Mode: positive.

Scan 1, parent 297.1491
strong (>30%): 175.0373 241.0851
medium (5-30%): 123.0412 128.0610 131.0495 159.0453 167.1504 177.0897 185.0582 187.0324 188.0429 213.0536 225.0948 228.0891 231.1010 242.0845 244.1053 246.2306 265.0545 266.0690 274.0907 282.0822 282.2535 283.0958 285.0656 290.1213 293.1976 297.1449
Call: Best ion formula, uncertain: C19H21O3+. Retention time: 9.5 min.

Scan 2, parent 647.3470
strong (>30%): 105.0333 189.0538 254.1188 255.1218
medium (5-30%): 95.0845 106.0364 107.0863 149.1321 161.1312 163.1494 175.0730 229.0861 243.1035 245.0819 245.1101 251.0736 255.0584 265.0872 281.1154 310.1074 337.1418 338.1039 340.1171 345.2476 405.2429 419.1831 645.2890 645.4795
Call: By mass alone: 149.1321 C11H17+, 107.0863 C8H11+. Formula: undetermined. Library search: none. Retention time: 9.8 min.

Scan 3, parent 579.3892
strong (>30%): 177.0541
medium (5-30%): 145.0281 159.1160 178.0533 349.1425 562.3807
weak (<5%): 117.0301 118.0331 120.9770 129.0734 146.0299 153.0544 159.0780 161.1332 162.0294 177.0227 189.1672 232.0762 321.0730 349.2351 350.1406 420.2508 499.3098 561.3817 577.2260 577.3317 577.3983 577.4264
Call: Best ion formula, uncertain: C33H55O8+. Retention time: 10.0 min.
Peaks: 177.0541 = C10H9O3+; 159.1160 = C12H15+; 145.0281 = C9H5O2+

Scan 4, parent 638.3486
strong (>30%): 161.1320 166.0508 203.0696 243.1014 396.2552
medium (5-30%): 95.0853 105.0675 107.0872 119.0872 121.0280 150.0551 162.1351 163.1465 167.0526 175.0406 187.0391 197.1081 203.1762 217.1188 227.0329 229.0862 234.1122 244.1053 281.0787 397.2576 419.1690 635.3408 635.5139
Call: By mass alone: 161.1320 C12H17+, 95.0853 C7H11+. Formula: undetermined. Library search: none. Retention time: 10.2 min.

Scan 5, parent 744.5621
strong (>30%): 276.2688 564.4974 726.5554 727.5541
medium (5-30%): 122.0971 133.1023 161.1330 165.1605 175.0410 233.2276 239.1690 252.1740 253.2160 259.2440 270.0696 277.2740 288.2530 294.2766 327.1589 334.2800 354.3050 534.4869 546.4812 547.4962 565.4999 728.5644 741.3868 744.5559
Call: Likely formula C41H77NO10 ([M+H]+, ion C41H78NO10+). Retention time: 11.1 min.
Peaks: 744.5559 = precursor; 565.4999 = C39H65O2+ (loss of C2H13NO8); 564.4974 = C35H66NO4+ (loss of C6H12O6); 546.4812 = C39H62O+•; 534.4869 = C34H64NO3+; 327.1589 = C20H23O4+; 288.2530 = C16H34NO3+; 276.2688 = C19H34N+; 253.2160 = C16H29O2+; 252.1740 = C18H22N+; 161.1330 = C12H17+; 122.0971 = C8H12N+

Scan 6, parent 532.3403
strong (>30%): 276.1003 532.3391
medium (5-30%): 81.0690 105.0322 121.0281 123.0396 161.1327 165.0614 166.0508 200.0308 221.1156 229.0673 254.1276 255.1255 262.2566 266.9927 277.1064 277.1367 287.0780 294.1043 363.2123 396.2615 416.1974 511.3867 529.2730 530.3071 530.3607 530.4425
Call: By mass alone: 161.1327 C12H17+, 81.0690 C6H9+. Formula: undetermined. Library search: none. Retention time: 11.4 min.

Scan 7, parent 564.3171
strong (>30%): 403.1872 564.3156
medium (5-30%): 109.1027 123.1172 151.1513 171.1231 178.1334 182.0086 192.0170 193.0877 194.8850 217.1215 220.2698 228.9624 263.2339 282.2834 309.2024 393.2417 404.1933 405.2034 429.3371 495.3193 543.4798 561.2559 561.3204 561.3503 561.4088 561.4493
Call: By mass alone: 171.1231 C7H15N4O+, 123.1172 C9H15+. Formula: undetermined. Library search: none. Retention time: 12.4 min.

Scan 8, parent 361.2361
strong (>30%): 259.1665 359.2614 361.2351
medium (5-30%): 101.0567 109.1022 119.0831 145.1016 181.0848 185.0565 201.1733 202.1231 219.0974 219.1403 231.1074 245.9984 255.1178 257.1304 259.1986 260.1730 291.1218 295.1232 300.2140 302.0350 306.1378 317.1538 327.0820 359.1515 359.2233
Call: Best ion formula, uncertain: C22H33O4+. A better scan would help confirm this. Some main peaks are unassigned, so the spectrum may be mixed. Retention time: 13.3 min.

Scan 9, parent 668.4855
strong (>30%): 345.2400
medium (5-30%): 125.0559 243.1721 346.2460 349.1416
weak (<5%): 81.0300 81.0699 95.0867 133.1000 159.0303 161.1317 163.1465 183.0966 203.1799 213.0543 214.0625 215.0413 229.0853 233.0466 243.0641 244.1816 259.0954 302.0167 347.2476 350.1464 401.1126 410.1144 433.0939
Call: Formula candidates: C36H66N3O8+ (score 0.09, explains 84%). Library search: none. Retention time: 15.0 min.

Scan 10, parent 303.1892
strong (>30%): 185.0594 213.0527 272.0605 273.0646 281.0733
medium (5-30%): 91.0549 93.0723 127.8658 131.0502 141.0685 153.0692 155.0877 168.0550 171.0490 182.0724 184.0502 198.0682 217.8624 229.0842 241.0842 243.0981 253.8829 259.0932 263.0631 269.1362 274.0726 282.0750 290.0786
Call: By mass alone: 91.0549 C7H7+. Often a marker: 91.0549 (benzyl or tropylium); isomers are possible. Formula: undetermined. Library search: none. Retention time: 15.0 min.

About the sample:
Organism: Citrus sinensis
Mass spectrometer: maXis 4G
Preparation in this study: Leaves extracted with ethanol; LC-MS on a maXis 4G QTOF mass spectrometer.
Material: leaf
Method: maXis 4G LC-MS
Extract: ethanol
Title: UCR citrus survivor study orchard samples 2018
